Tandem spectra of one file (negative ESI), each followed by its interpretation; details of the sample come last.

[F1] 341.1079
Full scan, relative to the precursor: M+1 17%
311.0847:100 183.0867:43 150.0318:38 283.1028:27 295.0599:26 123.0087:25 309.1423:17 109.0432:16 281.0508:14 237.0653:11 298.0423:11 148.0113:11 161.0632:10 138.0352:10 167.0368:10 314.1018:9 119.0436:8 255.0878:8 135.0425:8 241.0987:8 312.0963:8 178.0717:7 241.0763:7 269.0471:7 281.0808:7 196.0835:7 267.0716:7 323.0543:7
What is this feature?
Ion formula probably C12H21O11-. A better scan would help confirm this. tR 0.3 min. Collision energy 20.

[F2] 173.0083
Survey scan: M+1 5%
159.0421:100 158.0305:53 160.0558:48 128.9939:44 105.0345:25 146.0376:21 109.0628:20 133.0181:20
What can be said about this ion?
Composition C6H5O6-; not identified further. A better scan would help confirm this. Much of the strong signal is not assigned to this ion. tR 0.3 min. Collision energy 20.

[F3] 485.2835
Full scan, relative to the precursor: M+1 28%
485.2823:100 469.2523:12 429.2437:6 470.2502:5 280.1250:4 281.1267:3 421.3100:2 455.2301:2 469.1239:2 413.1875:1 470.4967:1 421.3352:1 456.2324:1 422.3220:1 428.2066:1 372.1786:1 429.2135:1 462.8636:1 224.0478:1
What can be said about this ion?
Ion formula probably C29H42O4P-. A better scan would help confirm this. tR 1.8 min. Collision energy 20.

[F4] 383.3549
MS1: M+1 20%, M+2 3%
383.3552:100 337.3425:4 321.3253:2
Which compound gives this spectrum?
Composition C24H47O3-; not identified further. A better scan would help confirm this. tR 3.2 min. Collision energy 20.

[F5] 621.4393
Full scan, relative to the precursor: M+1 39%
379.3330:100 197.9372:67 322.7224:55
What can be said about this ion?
Ion formula probably C36H61O8-. Much of the strong signal is not assigned to this ion. tR 3.4 min. Collision energy 20.

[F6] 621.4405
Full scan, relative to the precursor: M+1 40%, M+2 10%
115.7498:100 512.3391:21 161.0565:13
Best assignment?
Ion formula probably C36H61O8-. A better scan would help confirm this. Much of the strong signal is not assigned to this ion. tR 3.4 min. Collision energy 20.

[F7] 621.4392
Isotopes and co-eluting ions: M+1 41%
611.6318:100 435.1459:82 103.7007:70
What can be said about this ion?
Composition C36H61O8-; not identified further. A better scan would help confirm this. tR 3.4 min. Collision energy 20.

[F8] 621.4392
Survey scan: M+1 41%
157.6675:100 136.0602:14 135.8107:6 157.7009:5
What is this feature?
Composition C36H61O8-; not identified further. A better scan would help confirm this. Much of the strong signal is not assigned to this ion. tR 3.4 min. Collision energy 20.

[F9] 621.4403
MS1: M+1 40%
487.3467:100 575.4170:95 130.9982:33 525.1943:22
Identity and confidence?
Composition C36H61O8-; not identified further. A better scan would help confirm this. Estimated probability 0.92. tR 3.4 min. Collision energy 20.
Annotated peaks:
  487.3467: C30H47O5- loss of C6H14O3
  130.9982: C4H3O5-

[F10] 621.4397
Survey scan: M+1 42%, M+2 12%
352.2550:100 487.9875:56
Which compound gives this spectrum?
Composition C36H61O8-; not identified further. A better scan would help confirm this. Much of the strong signal is not assigned to this ion. tR 3.5 min. Collision energy 20.

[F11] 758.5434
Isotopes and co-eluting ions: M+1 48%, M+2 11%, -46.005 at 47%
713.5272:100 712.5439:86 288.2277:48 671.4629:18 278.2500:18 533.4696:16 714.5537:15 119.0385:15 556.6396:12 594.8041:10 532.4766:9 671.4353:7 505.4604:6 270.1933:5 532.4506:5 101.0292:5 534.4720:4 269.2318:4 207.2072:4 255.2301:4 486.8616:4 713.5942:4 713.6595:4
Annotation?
Composition C41H76NO11-; not identified further. A better scan would help confirm this. Estimated probability 0.96. tR 3.8 min. Collision energy 20.
Annotated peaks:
  714.5537: C40H76NO9- loss of CO2
  713.5272: C40H73O10- loss of CH3NO
  712.5439: C40H74NO9- loss of CH2O2
  671.4353: C36H63O11- loss of C5H13N
  533.4696: C38H61O-
  532.4766: C34H62NO3-
  505.4604: C33H61O3-
  278.2500: C18H32NO-

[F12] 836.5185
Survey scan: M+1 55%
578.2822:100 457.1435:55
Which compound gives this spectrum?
Ion formula probably C43H80ClNO10P-. This ion alone may not settle the call. Estimated probability 0.65. tR 3.9 min. Collision energy 20.
Annotated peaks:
  578.2822: C24H50ClNO10P-

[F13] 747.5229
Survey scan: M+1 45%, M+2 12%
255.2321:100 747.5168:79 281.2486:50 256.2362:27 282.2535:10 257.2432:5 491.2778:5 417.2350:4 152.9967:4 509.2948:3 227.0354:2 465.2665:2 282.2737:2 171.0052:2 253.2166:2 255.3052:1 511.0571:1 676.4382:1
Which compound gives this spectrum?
Ion formula probably C40H76O10P-. tR 4.0 min. Collision energy 20.
Annotated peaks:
  747.5168: C40H76O10P- (precursor)
  491.2778: C24H44O8P-
  281.2486: C18H33O2-
  255.2321: C16H31O2-

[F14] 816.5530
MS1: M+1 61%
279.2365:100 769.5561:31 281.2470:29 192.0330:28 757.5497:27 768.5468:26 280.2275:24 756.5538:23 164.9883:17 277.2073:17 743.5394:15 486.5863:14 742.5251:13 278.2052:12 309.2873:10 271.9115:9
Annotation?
Ion formula probably C47H79NO8P-. The call may need more than this one scan. tR 4.4 min. Collision energy 20.

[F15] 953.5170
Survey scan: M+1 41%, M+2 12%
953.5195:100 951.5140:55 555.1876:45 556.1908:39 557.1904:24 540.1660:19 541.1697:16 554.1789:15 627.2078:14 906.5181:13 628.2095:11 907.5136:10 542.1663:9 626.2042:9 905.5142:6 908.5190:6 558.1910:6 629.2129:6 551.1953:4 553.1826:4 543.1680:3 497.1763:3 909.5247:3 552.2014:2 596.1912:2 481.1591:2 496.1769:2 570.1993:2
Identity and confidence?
Precursor loses CH2O2 to 907.5136, CH4S to 905.5142. No confident formula. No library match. tR 4.5 min. Collision energy 20.

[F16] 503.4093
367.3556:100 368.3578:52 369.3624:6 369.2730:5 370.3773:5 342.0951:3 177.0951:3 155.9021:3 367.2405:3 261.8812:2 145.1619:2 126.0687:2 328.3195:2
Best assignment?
Likely formula C32H56O4 ([M-H]-, ion C32H55O4-). Class: Organooxygen compounds. A better scan would help confirm this. Estimated probability 0.90. tR 4.6 min. Collision energy 20.
Annotated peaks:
  367.3556: C24H47O2- loss of C8H8O2
Structure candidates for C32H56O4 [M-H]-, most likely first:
  1-(2,4,6-trihydroxyphenyl)hexacosan-1-one, CCCCCCCCCCCCCCCCCCCCCCCCCC(=O)c1c(O)cc(O)cc1O (0.41)
  something else (0.59)

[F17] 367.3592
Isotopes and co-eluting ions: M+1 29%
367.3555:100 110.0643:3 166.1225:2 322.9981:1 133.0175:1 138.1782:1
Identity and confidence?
Composition C24H47O2-; not identified further. A better scan would help confirm this. tR 4.7 min. Collision energy 20.

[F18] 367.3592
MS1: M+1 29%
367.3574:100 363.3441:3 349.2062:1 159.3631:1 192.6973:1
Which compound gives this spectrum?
Composition C24H47O2-; not identified further. A better scan would help confirm this. tR 4.7 min. Collision energy 20.

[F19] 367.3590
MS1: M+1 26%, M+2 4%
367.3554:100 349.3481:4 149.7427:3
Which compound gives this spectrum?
Composition C24H47O2-; not identified further. A better scan would help confirm this. Estimated probability 0.90. tR 4.7 min. Collision energy 20.
Annotated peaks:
  367.3554: C24H47O2- (precursor)
  349.3481: C24H45O- loss of H2O
Structure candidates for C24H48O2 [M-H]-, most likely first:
  lignoceric acid, CCCCCCCCCCCCCCCCCCCCCCCC(=O)O (0.22)
  Lauryl laurate, CCCCCCCCCCCCOC(=O)CCCCCCCCCCC (0.03)
  Cetyl caprylate, CCCCCCCCCCCCCCCCOC(=O)CCCCCCC (0.03)
  something else (0.72)

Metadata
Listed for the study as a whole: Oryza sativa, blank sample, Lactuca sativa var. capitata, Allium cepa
Mass spectrometer: Waters Xevo G2 Q-Tof
Sample: tissue: leaf; organism: Laurus nobilis
Title: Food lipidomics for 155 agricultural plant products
